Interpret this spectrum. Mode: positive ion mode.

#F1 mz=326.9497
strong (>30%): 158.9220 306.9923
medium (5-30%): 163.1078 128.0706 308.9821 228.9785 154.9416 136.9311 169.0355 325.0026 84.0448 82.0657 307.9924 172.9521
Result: Low-mass fragments fit 84.0448 C4H6NO+, 82.0657 C5H8N+. Elutes at 20 s.

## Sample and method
Organism: Mus musculus
Acquired on: Q Exactive
Extract: methanol-water (1:1)
Latitude and longitude as deposited: 35.19 N, 97.44 W
Material: heart slices
Method: C8 column, positive mode, Q Exactive
Project: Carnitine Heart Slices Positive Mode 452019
